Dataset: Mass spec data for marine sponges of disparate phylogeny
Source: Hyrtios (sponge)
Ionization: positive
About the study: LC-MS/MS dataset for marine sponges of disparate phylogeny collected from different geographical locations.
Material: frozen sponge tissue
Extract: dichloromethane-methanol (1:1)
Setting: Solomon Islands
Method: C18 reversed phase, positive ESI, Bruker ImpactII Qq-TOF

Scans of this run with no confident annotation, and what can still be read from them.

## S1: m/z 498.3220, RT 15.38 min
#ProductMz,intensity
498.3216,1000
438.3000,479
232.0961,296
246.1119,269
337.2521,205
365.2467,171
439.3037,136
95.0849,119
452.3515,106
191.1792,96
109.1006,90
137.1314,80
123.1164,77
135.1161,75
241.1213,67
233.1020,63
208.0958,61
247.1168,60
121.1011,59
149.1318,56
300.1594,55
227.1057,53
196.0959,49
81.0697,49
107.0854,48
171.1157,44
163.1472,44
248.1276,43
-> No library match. Formula: undetermined. Neutral losses: C2H4O2 to 438.3000. Fragments with one fitting formula: 149.1318 C11H17+, 137.1314 C10H17+, 135.1161 C10H15+, 123.1164 C9H15+, 121.1011 C9H13+, 109.1006 C8H13+, 95.0849 C7H11+, 81.0697 C6H9+.

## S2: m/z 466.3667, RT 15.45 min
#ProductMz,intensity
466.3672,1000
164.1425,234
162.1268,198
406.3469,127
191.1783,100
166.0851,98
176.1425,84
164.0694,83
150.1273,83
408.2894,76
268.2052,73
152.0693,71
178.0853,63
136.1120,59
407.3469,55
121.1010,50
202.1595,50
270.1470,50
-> Main product ions: 164.1425 C11H18N+, 162.1268 C11H16N+. Ion C31H48NO2+, likely [M+H]+ of C31H47NO2; structure open. Estimated probability 0.83.
Ranked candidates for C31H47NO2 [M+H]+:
  CC(=O)OC1CC2C3(C)CCCC(C)(C)C3CCC2(C)C2C=Cc3cn(CC(C)C)cc3C12C, p=21%
  C=C(C)C1CCC2(C)C(CC=C3C4CC(C)(C)CCC4(C(=O)OC)CCC32C)C1(C)CCC#N, p=4%
  CC1(C)CCC2(C)CCC3(C)C(C(=O)CC4C5(C)Cc6cnoc6C(C)(C)C5CCC43C)C2C1, p=4%
  not listed, p=71%

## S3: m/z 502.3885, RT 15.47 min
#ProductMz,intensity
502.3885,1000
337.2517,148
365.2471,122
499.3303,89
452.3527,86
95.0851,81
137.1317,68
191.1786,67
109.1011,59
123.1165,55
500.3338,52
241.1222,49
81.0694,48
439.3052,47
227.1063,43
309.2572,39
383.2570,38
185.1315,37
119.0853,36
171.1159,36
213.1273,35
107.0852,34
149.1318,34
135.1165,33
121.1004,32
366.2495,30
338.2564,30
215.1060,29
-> Tentative composition C31H52NO4+. This scan alone may not settle the call. Estimated probability 0.75.

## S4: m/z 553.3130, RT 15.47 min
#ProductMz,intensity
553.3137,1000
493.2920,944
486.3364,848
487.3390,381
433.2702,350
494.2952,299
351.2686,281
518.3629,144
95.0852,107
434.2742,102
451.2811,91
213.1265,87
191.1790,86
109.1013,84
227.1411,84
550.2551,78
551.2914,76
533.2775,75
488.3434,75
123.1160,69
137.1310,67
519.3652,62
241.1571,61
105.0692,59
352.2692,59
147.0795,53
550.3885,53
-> Assigned ions: 433.2702 C27H38NaO3+, 351.2686 C25H35O+, 227.1411 C14H20NaO+, 213.1265 C15H17O+, 109.1013 C8H13+, 95.0852 C7H11+. Tentatively Heteronemin acetate, CC(=O)OC1CC2C3(C)CCC4C(C)(C)CCCC4(C)C3CC(OC(C)=O)C2(C)C2C1=COC2OC(C)=O or a related isomer (C31H46O7, [M+Na]+).

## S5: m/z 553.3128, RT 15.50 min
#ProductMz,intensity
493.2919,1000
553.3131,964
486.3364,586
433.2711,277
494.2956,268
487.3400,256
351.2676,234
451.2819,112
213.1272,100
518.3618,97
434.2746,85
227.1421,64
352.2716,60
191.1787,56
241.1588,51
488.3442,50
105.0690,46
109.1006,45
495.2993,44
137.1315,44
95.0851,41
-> Peaks explained: 351.2676 C25H35O+, 227.1421 C16H19O+, 213.1272 C15H17O+. Tentatively Heteronemin acetate, CC(=O)OC1CC2C3(C)CCC4C(C)(C)CCCC4(C)C3CC(OC(C)=O)C2(C)C2C1=COC2OC(C)=O or a related isomer (C31H46O7, [M+Na]+). Estimated probability 0.50.

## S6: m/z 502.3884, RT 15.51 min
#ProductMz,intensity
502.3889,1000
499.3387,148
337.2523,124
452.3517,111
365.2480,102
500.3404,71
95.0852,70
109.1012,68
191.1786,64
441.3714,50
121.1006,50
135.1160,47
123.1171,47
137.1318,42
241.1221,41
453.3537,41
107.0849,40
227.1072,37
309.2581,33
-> Tentative composition C31H52NO4+. Another ion of the same compound would help confirm this. Estimated probability 0.78.

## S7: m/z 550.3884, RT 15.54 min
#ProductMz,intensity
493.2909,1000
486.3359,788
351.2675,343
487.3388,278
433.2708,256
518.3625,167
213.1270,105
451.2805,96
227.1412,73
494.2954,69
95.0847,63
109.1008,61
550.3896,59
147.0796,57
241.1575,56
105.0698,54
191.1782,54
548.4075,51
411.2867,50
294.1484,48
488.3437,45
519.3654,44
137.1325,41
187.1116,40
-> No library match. Formula: undetermined. Neutral losses: CH4O to 518.3625. Fragments with one fitting formula: 109.1008 C8H13+, 105.0698 C8H9+, 95.0847 C7H11+.

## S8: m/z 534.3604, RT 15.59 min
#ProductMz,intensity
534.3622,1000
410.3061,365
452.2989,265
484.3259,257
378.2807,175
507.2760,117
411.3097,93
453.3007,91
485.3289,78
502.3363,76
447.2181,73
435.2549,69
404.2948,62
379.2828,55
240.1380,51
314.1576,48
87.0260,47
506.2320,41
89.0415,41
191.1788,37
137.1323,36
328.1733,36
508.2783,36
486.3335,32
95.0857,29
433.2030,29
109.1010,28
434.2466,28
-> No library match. Formula candidates: C31H52NO4S+ 0.33. Fragments with one fitting formula: 137.1323 C10H17+, 109.1010 C8H13+, 95.0857 C7H11+.

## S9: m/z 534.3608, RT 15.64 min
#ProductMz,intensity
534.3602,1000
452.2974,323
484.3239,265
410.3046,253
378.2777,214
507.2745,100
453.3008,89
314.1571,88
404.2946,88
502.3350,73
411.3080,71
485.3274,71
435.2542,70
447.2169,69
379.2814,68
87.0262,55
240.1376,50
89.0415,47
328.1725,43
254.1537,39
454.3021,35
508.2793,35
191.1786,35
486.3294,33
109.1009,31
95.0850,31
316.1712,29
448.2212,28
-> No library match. Formula: undetermined. Neutral losses: CH4O to 502.3350. Fragments with one fitting formula: 109.1009 C8H13+, 95.0850 C7H11+.

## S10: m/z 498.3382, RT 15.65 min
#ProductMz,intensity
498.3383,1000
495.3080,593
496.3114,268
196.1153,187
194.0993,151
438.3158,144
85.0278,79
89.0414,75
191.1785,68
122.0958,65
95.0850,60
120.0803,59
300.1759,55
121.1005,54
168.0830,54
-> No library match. Formula: undetermined. Neutral losses: C2H4O2 to 438.3158. Fragments with one fitting formula: 122.0958 C8H12N+, 121.1005 C9H13+, 120.0803 C8H10N+, 95.0850 C7H11+, 85.0278 C4H5O2+.

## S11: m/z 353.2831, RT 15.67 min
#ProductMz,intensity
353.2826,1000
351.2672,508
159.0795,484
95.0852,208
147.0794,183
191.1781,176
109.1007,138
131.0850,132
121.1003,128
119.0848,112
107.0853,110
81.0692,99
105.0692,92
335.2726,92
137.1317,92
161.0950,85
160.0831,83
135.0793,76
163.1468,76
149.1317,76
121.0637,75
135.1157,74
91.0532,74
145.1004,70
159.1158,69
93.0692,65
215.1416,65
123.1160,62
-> Main product ions: 159.0795 C11H11O+, 147.0794 C10H11O+, 109.1007 C8H13+, 95.0852 C7H11+. Composition C25H37O+; not identified further. Estimated probability 0.99.

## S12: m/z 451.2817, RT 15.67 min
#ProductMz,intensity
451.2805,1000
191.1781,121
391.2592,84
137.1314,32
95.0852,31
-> Peaks explained: 391.2592 C25H36NaO2+, 137.1314 C10H17+, 95.0852 C7H11+. Tentatively CC(=O)OC1CC2C3(C)CCCC(C)(C)C3CCC2(C)C2CC=C(C=O)C(C=O)C12C (C27H40O4, [M+Na]+). Estimated probability 0.56.
Ranked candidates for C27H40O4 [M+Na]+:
  CC(=O)OC1CC2C3(C)CCCC(C)(C)C3CCC2(C)C2CC=C(C=O)C(C=O)C12C, p=56%
  CC(=O)OC1CC2C3(C)CCCC(C)(C)C3CCC2(C)C2CC=C3C(=O)OCC3C12C, p=4%
  not listed, p=40%

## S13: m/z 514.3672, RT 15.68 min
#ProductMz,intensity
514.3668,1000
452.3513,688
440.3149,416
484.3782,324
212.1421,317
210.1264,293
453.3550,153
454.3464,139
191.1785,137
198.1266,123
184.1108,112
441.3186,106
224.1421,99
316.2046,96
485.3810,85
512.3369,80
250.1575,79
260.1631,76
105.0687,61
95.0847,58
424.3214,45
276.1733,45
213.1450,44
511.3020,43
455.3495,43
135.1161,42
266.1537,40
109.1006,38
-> Peaks explained: 454.3464 C33H44N+, 224.1421 C16H18N+, 212.1421 C15H18N+, 210.1264 C15H16N+, 198.1266 C14H16N+, 184.1108 C13H14N+. Ion C35H48NO2+, likely [M+H]+ of C35H47NO2; structure open.

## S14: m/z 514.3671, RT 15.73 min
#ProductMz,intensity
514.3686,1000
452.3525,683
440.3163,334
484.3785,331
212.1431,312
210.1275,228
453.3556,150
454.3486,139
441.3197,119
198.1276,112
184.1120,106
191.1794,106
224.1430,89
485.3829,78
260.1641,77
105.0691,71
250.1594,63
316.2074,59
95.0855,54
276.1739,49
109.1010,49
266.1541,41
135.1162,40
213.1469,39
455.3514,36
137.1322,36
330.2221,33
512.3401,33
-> Fragments: 260.1641 C16H22NO2+, 224.1430 C16H18N+, 212.1431 C15H18N+, 210.1275 C15H16N+, 198.1276 C14H16N+, 184.1120 C13H14N+. Ion C35H48NO2+, likely [M+H]+ of C35H47NO2; structure open.

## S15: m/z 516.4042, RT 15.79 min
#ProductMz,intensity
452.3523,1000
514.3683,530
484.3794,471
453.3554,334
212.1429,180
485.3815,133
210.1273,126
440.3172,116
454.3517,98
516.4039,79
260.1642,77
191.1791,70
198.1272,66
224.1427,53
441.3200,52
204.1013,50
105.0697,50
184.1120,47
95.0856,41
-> Fragments: 484.3794 C31H50NO3+, 452.3523 C30H46NO2+, 260.1642 C16H22NO2+, 212.1429 C15H18N+, 210.1273 C15H16N+, 198.1272 C14H16N+. Tentative composition C32H54NO4+. Estimated probability 0.63.
